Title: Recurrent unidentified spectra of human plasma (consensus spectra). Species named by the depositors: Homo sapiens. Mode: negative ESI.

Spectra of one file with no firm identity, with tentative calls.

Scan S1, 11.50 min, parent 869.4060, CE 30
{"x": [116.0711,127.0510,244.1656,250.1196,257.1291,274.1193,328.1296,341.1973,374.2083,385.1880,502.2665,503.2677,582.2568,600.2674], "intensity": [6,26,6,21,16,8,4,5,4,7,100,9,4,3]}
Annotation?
Fragments with one fitting formula: 127.0510 C5H7N2O2-, 116.0711 C5H10NO2-.

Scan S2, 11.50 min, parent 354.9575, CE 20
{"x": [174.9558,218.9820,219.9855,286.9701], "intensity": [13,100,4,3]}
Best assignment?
Likely inorganic or metal-containing ion.

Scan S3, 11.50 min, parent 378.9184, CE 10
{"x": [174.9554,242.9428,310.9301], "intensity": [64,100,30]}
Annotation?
Likely inorganic or metal-containing ion.

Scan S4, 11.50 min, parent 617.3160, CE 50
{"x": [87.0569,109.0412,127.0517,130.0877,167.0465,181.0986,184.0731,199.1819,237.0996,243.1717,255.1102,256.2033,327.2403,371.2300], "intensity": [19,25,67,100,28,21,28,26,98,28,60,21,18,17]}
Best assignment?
Candidate ion formulas, none certain: C26H45N6O11- (score 0.08, explains 100%). Fragments with one fitting formula: 130.0877 C6H12NO2-, 127.0517 C5H7N2O2-, 109.0412 C5H5N2O-, 87.0569 C3H7N2O-.

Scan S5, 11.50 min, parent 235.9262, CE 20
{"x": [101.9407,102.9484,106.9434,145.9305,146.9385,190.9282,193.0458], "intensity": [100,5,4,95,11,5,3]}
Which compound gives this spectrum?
Likely inorganic or metal-containing ion.

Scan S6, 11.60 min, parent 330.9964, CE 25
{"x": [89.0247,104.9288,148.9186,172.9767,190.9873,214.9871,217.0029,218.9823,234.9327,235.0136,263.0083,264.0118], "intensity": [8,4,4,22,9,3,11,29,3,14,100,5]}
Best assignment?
Likely inorganic or metal-containing ion. This scan alone may not settle the call.

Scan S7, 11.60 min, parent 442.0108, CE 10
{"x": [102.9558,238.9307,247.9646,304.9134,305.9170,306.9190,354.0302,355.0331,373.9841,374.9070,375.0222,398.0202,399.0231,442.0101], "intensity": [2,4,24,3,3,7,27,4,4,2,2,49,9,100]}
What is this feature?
Likely inorganic or metal-containing ion. This scan alone may not settle the call.

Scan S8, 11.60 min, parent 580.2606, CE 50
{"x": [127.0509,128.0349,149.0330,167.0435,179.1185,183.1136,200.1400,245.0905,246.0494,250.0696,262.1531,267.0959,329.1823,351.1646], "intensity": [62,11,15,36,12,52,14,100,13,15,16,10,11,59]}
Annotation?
C24H39N5NaO10-; most likely C24H41N5O10 as [M+Na-2H]-. No structure assigned. This ion alone may not settle the call.
Assigned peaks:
127.0509 = C5H7N2O2-
128.0349 = C5H6NO3-
149.0330 = C5H6N2NaO2-
167.0435 = C5H8N2NaO3-
179.1185 = C10H15N2O-
183.1136 = C9H15N2O2-
200.1400 = C9H18N3O2-
245.0905 = C11H14N2NaO3-
246.0494 = C9H9N3NaO4-
262.1531 = C12H21N3NaO2-
267.0959 = C10H16N2NaO5-

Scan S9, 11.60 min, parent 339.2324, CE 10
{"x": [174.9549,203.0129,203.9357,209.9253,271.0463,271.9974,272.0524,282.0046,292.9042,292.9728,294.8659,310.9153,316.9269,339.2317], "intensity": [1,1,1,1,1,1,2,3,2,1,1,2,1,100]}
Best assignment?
The ion is C23H31O2-. This scan alone may not settle the call.

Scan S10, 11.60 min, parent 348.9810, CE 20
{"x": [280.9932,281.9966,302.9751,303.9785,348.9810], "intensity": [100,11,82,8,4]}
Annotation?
Likely inorganic or metal-containing ion.

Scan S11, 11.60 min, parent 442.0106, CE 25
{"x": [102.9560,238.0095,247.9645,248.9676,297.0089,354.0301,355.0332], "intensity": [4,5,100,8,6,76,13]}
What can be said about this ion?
Likely inorganic or metal-containing ion. This scan alone may not settle the call.

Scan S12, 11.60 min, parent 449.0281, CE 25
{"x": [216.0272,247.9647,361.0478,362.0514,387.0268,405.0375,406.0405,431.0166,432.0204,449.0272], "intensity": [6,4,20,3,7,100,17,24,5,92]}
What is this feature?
Mass differences fit H2O to 431.0166, CO2 to 405.0375.

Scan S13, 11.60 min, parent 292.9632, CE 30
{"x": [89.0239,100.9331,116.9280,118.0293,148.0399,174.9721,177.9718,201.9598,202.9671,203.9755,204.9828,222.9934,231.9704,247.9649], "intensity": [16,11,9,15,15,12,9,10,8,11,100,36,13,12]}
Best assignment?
Likely iron adduct ion: FeC10H7NO6-.

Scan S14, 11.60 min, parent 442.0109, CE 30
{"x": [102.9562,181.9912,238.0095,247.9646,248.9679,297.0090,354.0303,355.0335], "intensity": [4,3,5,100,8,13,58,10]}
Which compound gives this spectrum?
Likely inorganic or metal-containing ion. This scan alone may not settle the call.

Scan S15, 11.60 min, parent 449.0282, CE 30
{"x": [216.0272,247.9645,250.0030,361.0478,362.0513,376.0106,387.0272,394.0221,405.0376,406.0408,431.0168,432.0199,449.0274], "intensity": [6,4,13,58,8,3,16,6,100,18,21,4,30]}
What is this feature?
Mass differences fit H2O to 431.0168, CO2 to 405.0376.

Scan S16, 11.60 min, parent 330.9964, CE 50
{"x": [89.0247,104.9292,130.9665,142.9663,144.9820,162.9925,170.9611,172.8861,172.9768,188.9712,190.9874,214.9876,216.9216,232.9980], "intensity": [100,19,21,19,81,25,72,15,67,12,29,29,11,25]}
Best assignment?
Likely inorganic or metal-containing ion.

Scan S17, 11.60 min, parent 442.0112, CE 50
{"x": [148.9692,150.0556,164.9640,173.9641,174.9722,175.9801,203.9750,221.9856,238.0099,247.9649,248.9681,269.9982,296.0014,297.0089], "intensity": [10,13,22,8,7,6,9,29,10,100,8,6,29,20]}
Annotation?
Likely inorganic or metal-containing ion.

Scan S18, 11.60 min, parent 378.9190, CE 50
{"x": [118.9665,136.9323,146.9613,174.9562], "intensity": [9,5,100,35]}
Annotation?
Likely inorganic or metal-containing ion.

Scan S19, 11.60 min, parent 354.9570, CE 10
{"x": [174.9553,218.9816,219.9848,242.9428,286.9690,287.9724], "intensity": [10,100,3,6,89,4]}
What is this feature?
Likely inorganic or metal-containing ion.

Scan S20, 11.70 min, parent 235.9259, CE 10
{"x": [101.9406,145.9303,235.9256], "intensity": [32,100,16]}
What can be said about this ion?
Likely inorganic or metal-containing ion. This scan alone may not settle the call.

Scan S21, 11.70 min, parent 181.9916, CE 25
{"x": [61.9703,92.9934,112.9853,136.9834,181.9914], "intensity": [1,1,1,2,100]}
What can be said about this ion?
C7H4NO3S-; most likely C7H5NO3S as [M-H]-. No structure assigned.

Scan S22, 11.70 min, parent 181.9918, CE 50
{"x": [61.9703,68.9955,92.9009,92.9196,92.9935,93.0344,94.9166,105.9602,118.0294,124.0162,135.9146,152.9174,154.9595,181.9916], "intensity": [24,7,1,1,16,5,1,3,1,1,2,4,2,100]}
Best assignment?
[M-H]- of C7H5NO3S; best candidate, uncertain: Saccharin, O=C1NS(=O)(=O)c2ccccc21.

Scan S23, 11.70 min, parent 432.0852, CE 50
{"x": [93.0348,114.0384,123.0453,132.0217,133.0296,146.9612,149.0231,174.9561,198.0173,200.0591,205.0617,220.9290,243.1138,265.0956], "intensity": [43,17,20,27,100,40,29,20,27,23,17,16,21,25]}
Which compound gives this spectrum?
Fragments with one fitting formula: 123.0453 C7H7O2-, 93.0348 C6H5O-. Commonly read as 93.0348 (phenolate), though other structures fit.

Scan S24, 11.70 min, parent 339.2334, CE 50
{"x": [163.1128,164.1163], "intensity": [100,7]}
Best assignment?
[M-H]- of C23H32O2, probably 2,2`-Methylenebis(6-tert-butyl-p-cresol), Cc1cc(Cc2cc(C)cc(C(C)(C)C)c2O)c(O)c(C(C)(C)C)c1. Likely class: Benzene and substituted derivatives.
Chance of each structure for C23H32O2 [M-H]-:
2,2`-Methylenebis(6-tert-butyl-p-cresol), Cc1cc(Cc2cc(C)cc(C(C)(C)C)c2O)c(O)c(C(C)(C)C)c1 80%
something else 20%
Assigned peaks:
163.1128 = C11H15O-

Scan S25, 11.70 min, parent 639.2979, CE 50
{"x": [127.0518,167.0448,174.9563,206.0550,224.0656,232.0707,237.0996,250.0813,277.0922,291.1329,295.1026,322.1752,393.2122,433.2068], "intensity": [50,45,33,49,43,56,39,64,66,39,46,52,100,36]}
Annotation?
C26H44N6NaO11-; most likely C26H46N6O11 as [M+Na-2H]-. No structure assigned. This ion alone may not settle the call.
Assigned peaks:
167.0448 = C5H5N5O2-•
206.0550 = C7H9N3NaO3-
224.0656 = C7H11N3NaO4-
232.0707 = C9H11N3NaO3-
250.0813 = C9H13N3NaO4-

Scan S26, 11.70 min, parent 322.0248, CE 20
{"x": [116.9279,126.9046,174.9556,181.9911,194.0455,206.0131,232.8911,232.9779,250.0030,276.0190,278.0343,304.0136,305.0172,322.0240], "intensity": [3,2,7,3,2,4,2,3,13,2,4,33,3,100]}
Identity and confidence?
Mass differences fit H2O to 304.0136, CO2 to 278.0343.

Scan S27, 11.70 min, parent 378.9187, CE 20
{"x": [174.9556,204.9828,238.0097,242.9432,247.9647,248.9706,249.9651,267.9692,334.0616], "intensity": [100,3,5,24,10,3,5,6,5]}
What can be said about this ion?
Likely inorganic or metal-containing ion.

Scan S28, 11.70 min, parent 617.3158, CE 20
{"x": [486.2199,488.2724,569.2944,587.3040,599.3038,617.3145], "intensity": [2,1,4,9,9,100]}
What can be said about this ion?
C26H45N6O11-; most likely C26H46N6O11 as [M-H]-. No structure assigned.
Assigned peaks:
486.2199 = C20H32N5O9-
488.2724 = C21H38N5O8-
569.2944 = C25H41N6O9- (loss of CH4O2)
587.3040 = C25H43N6O10- (loss of CH2O)
599.3038 = C26H43N6O10- (loss of H2O)
617.3145 = precursor

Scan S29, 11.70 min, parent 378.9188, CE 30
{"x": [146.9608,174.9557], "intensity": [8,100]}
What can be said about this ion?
Likely inorganic or metal-containing ion.
